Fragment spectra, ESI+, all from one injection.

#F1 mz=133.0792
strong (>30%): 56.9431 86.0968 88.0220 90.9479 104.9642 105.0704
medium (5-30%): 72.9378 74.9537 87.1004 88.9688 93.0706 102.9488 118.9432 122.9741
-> Best ion formula, uncertain: C5H13N2S+. Some main peaks are unassigned, so the spectrum may be mixed. Retention 448 s. Collision energy 30.

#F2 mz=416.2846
strong (>30%): 89.0603 [C4H9O2+] 133.0863 [C6H13O3+]
medium (5-30%): 70.0661 86.0971 87.0450 [C4H7O2+] 103.0390 [C4H7O3+] 129.1023 177.1124 [C8H17O4+] 371.2324
weak (<5%): 68.9689 71.0862 84.0819 127.0866 175.0983
-> Ion C18H42NO9+, likely [M+NH4]+ of C18H38O9; structure open. Likely class: Organooxygen compounds. (p = 0.81). Retention 447 s. Collision energy 30.
Possible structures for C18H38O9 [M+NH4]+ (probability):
  3,6,9,12,15,18,21,24-octaoxahexacosan-1-ol, CCOCCOCCOCCOCCOCCOCCOCCOCCO, p=0.41
  none of these, p=0.59

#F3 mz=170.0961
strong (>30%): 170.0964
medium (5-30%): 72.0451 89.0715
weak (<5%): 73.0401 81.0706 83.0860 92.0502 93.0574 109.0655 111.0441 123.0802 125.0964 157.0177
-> Composition C12H12N+; not identified further. Retention 441 s. Collision energy 30.

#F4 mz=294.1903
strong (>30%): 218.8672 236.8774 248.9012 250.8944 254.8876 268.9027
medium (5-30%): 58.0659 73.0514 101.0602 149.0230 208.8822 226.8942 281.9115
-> Likely inorganic or metal-containing ion. (p = 0.80). Retention 449 s. Collision energy 30.

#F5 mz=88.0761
strong (>30%): 88.0761 [C4H10NO+ (precursor)]
medium (5-30%): 70.0661 [C4H8N+ (loss of H2O)]
weak (<5%): 56.0506 68.0503 69.0706 72.0451 72.9987
-> Composition C4H10NO+; not identified further. (p = 0.92). Retention 442 s. Collision energy 30.
Possible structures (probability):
  Diethanolamine, OCCNCCO as [M+H-H2O]+, p=0.28
  1,2-dimethylaziridin-2-ol, CN1CC1(C)O as [M+H]+, p=0.05
  2-(1-Aziridinyl)ethanol, OCCN1CC1 as [M+H]+, p=0.04
  none of these, p=0.63

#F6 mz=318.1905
strong (>30%): 69.8842 72.0816 [C4H10N+] 159.1134 219.1346
medium (5-30%): 58.0659 [C3H8N+] 86.0969 [C5H12N+] 88.0761 [C4H10NO+] 97.0653 [C6H9O+] 132.1031 [C6H14NO2+] 139.0769 169.0868 [C9H13O3+] 187.1078 195.1012 237.1136 [C13H17O4+ (loss of C2H11NO2)]
-> Best ion formula, uncertain: C15H28NO6+. A better scan would help confirm this. (p = 0.80). Retention 446 s. Collision energy 30.

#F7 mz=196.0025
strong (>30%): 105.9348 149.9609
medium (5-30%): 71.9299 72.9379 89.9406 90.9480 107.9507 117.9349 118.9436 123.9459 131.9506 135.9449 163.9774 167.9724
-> Likely inorganic or metal-containing ion. (p = 0.80). Retention 447 s. Collision energy 30.

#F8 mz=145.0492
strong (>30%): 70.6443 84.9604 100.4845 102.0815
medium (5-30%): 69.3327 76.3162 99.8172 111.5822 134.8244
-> Best ion formula, uncertain: C6H9O4+. Possibly formed in the source. Some main peaks are unassigned, so the spectrum may be mixed. Retention 443 s. Collision energy 30.

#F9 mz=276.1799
strong (>30%): 115.0753 [C6H11O2+] 181.0865 [C10H13O3+ (loss of C3H13NO2)] 203.0130 223.1328 [C13H19O3+ (loss of 2 H2O + NH3)] 241.1077
medium (5-30%): 84.9604 109.0656 [C7H9O+] 113.0601 [C6H9O2+] 139.0753 [C8H11O2+] 153.0901 155.0710 169.0847 170.0902 201.0764
-> Ion C13H26NO5+, likely [M+NH4]+ of C13H22O5; structure open. (p = 0.78). Retention 450 s. Collision energy 30.

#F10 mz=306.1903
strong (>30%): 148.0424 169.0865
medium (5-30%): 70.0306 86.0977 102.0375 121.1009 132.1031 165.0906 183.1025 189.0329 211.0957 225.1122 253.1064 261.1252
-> Best ion formula, uncertain: C14H28NO6+. This ion alone may not settle the call. Some main peaks are unassigned, so the spectrum may be mixed. Retention 442 s. Collision energy 30.

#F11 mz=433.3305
strong (>30%): 57.0709 [C4H9+] 71.0863 [C5H11+] 85.1017 [C6H13+] 149.0229 [C8H5O3+]
medium (5-30%): 150.0271 167.0329
weak (<5%): 67.9599 94.0829 139.8784
-> Tentatively CCCCCCCCCCOC(=O)c1ccccc1C(=O)OCCC(C)CC(C)(C)C or a related isomer (C27H44O4, [M+H]+). Likely class: Benzene and substituted derivatives. A better scan would help confirm this. (p = 0.52). Retention 441 s. Collision energy 30.

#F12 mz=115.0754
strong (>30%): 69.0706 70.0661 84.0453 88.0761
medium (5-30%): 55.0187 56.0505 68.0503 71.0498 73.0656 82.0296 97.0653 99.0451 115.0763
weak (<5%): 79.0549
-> Mass differences fit H2O to 97.0653, C2H2O to 73.0656, CH2O2 to 69.0706. Fragments with one fitting formula: 97.0653 C6H9O+, 71.0498 C4H7O+, 69.0706 C5H9+. Retention 440 s. Collision energy 30.

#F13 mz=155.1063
strong (>30%): 67.0553 [C5H7+ (loss of C4H8O2)] 81.0706 [C6H9+ (loss of C3H6O2)] 90.9036 93.0705 [C7H9+ (loss of C2H6O2)] 95.0862 [C7H11+ (loss of C2H4O2)] 97.0653 [C6H9O+ (loss of C3H6O)] 109.1014 [C8H13+ (loss of CH2O2)] 113.0191 122.9301 137.0959 [C9H13O+ (loss of H2O)] 140.9402
medium (5-30%): 108.9598 111.0809 [C7H11O+ (loss of C2H4O)] 127.0757 [C7H11O2+ (loss of C2H4)]
-> Ion C9H15O2+, likely [M+H]+ of C9H14O2; structure open. (p = 0.87). Retention 441 s. Collision energy 30.

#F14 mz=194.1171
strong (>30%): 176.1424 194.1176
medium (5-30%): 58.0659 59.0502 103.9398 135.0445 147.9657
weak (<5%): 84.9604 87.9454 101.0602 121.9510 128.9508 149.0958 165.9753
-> Composition C11H16NO2+; not identified further. This ion alone may not settle the call. Retention 447 s. Collision energy 30.

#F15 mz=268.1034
strong (>30%): 136.0621 [C5H6N5+]
medium (5-30%): 57.0708 [C4H9+] 95.0862 [C7H11+]
weak (<5%): 69.0706 71.0498 [C4H7O+] 81.0706 [C6H9+] 83.0861 [C6H11+] 97.1016 [C7H13+] 109.1024 111.1175 123.0802 137.0658 261.2093 268.1015
-> [M+H]+ of C10H13N5O4; probably Adenosine, Nc1ncnc2c1ncn2C1OC(CO)C(O)C1O or a near isomer. Likely class: Purine nucleosides. (p = 0.80). Retention 443 s. Collision energy 30.
Possible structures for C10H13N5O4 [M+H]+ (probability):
  Adenosine, Nc1ncnc2c1ncn2C1OC(CO)C(O)C1O, p=0.40
  none of these, p=0.60

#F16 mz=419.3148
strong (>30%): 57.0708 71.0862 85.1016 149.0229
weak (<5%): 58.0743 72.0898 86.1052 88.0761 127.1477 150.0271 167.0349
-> Fragments with one fitting formula: 85.1016 C6H13+, 71.0862 C5H11+. Retention 444 s. Collision energy 30.

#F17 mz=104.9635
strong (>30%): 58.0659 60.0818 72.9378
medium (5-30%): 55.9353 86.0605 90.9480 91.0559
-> Probably not a sample metabolite as such: iron adduct ion, FeCH5O2+. (p = 0.97). Retention 441 s. Collision energy 30.

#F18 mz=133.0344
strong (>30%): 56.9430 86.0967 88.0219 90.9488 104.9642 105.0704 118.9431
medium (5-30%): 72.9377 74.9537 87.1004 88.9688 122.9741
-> Unknown. Retention 445 s. Collision energy 30.

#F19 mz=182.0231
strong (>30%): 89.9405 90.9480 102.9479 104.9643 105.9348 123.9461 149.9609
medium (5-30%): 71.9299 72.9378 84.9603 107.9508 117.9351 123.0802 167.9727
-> Likely inorganic or metal-containing ion. (p = 0.80). Retention 448 s. Collision energy 30.

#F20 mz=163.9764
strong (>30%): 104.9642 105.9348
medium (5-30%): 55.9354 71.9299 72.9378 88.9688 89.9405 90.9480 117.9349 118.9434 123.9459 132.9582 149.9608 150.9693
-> Likely inorganic or metal-containing ion. (p = 0.80). Retention 447 s. Collision energy 30.

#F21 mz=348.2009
strong (>30%): 169.0867 [C9H13O3+]
medium (5-30%): 101.0601 [C5H9O2+] 109.0655 [C7H9O+] 136.0626
weak (<5%): 70.0661 88.0761 111.0442 115.0751 123.0802 127.0757 141.0912 149.0955 170.0910 187.0956
-> Ion C16H30NO7+, likely [M+NH4]+ of C16H26O7; structure open. A better scan would help confirm this. (p = 0.91). Retention 447 s. Collision energy 30.

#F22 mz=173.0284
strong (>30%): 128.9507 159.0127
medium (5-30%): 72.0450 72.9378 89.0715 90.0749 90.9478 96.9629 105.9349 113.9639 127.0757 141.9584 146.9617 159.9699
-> Likely inorganic or metal-containing ion. (p = 0.80). Retention 440 s. Collision energy 30.

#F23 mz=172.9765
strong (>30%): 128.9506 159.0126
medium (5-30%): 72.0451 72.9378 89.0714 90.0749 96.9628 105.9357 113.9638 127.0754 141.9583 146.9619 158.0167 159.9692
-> Likely inorganic or metal-containing ion. (p = 0.80). Retention 448 s. Collision energy 30.

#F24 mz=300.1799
strong (>30%): 69.9817 89.0602 [C4H9O2+] 133.0864 [C6H13O3+]
medium (5-30%): 51.0631 83.0868 121.1022 [C9H13+] 123.0802 [C8H11O+] 177.1130 [C8H17O4+] 265.1082
-> Best ion formula, uncertain: C15H26NO5+. (p = 0.87). Retention 444 s. Collision energy 30.

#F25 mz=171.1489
strong (>30%): 89.0715 [C3H9N2O+ (loss of C6H10)] 171.1491 [C9H19N2O+ (precursor)]
medium (5-30%): 72.0451 [C3H6NO+ (loss of C6H13N)]
weak (<5%): 55.0551 69.0706 73.0406 [C2H5N2O+ (loss of C7H14)] 83.0861 [C6H11+ (loss of C3H8N2O)] 92.0504 93.0579 107.0858 111.0810 125.0965 157.0173 158.0171
-> Tentatively 3-Cyclohexyl-1,1-dimethylurea, CN(C)C(=O)NC1CCCCC1 (C9H18N2O, [M+H]+). (p = 0.66). Retention 442 s. Collision energy 30.
Possible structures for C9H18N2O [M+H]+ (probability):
  3-Cyclohexyl-1,1-dimethylurea, CN(C)C(=O)NC1CCCCC1, p=0.66
  none of these, p=0.34

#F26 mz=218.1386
strong (>30%): 86.0969 111.0442 [C6H7O2+] 120.0812 130.0325
medium (5-30%): 70.0661 81.0706 [C6H9+] 97.0653 [C6H9O+] 137.1069 141.0007 155.0692 165.0926 173.0809 [C8H13O4+ (loss of C2H7N)] 175.1202 183.1024 [C10H15O3+ (loss of H2O + NH3)]
-> Best ion formula, uncertain: C10H20NO4+. The call may need more than this one scan. (p = 0.83). Retention 445 s. Collision energy 30.

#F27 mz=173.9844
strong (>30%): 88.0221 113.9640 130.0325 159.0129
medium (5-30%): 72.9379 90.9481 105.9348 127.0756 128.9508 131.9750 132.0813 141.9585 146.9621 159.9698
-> Likely inorganic or metal-containing ion. (p = 0.80). Retention 440 s. Collision energy 30.

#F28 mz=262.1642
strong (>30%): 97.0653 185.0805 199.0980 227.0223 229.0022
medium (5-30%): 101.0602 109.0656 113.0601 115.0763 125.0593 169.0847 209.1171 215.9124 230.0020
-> Composition C12H24NO5+; not identified further. This ion alone may not settle the call. Retention 450 s. Collision energy 30.

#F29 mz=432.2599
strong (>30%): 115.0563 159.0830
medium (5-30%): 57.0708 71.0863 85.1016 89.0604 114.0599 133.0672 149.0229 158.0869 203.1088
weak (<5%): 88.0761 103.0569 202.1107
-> Fragments with one fitting formula: 89.0604 C4H9O2+, 85.1016 C6H13+, 71.0863 C5H11+. Retention 446 s. Collision energy 30.

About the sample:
Sample origin: Homo sapiens
Instrument: Agilent 6545 QTOF
Preparation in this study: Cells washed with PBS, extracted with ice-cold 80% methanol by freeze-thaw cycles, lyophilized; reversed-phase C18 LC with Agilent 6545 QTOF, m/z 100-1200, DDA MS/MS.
Sample: genotype: KDM2B knockdown (shKDM2B); material: breast cancer cells; extract: 80% methanol; strain: MDA-MB-231; chromatography: Reversed phase; Agilent InfityLab Poroshell 120 SB-C18 (100 x 2.1mm, 2.7um)
Title: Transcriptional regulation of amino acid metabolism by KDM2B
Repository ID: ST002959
